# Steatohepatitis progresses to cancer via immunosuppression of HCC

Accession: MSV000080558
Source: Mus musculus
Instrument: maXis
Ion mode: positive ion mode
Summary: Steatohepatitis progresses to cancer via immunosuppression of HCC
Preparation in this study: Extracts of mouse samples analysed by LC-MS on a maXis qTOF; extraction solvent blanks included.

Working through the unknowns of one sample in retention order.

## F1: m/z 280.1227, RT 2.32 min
87.026(16.1%) (C4H7S+ (C7H15NO5 lost))
106.064(23.4%) (C7H8N+ (C4H14O5S lost))
116.074(15.4%)
120.011(100.0%) (C3H6NO2S+ (C8H16O3 lost))
120.081(16.4%) (C8H10N+ (C3H12O5S lost))
121.017(17.4%)
128.052(25.3%) (C6H10NS+ (C5H12O5 lost))
160.043(25.8%) (C6H10NO2S+ (C5H12O3 lost))
174.051(14.8%)
198.091(15.1%)
244.101(24.5%) (C11H18NO3S+ (2 H2O lost))
262.109(27.6%) (C11H20NO4S+ (H2O lost))
263.092(19.0%)
280.122(72.4%) (C11H22NO5S+ (precursor))
Annotation: Best ion formula, uncertain: C11H22NO5S+. This scan alone may not settle the call. (p = 0.63)

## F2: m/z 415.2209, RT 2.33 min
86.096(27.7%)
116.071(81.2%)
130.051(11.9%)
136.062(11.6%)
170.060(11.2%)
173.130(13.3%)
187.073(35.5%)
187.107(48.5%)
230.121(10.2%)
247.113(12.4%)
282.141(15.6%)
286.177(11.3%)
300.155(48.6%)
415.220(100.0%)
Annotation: Precursor loses C5H7NO3 to 286.177. Low-mass fragments fit 116.071 C5H10NO2+, 86.096 C5H12N+. Often a marker: 86.096 (leucine or isoleucine immonium); isomers are possible. No confident formula. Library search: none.

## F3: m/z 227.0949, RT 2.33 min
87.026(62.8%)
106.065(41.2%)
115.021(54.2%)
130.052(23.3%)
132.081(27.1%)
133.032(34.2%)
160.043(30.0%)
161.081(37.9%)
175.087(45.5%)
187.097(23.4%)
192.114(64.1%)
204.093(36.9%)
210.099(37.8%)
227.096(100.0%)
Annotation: No confident formula. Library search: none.

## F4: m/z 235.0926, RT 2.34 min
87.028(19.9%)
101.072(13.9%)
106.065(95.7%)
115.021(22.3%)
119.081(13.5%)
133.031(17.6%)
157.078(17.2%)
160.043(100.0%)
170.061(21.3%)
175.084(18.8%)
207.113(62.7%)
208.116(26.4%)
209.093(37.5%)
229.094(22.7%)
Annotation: Low-mass fragments fit 101.072 C4H9N2O+. No confident formula. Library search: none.

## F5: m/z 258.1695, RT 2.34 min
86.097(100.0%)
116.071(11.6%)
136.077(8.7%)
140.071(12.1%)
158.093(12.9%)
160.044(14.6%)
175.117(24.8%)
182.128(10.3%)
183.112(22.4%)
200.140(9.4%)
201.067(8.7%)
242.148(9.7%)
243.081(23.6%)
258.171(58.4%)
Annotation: Low-mass fragments fit 116.071 C5H10NO2+, 86.097 C5H12N+. Often a marker: 86.097 (leucine or isoleucine immonium); isomers are possible. Tentative formulas, best first: C13H24NO4+, score 0.34. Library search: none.

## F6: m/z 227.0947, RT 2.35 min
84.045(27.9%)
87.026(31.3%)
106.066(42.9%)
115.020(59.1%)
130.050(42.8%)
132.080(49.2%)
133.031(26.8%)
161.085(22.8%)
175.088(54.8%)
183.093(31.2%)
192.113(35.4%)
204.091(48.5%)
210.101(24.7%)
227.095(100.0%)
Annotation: Low-mass fragments fit 84.045 C4H6NO+. Often a marker: 84.045 (glutamate or glutamine fragment); isomers are possible. No confident formula. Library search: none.

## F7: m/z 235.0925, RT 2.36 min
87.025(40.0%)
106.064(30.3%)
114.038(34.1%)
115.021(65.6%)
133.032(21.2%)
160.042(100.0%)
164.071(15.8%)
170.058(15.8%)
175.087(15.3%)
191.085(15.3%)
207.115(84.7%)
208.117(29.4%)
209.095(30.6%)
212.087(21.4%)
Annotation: No confident formula. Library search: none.

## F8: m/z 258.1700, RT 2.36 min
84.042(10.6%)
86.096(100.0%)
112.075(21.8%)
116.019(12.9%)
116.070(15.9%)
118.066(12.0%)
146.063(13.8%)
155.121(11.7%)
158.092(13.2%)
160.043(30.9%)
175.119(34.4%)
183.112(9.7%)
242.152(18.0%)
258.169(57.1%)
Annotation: Low-mass fragments fit 116.070 C5H10NO2+, 86.096 C5H12N+. Often a marker: 86.096 (leucine or isoleucine immonium); isomers are possible. No confident formula. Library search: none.
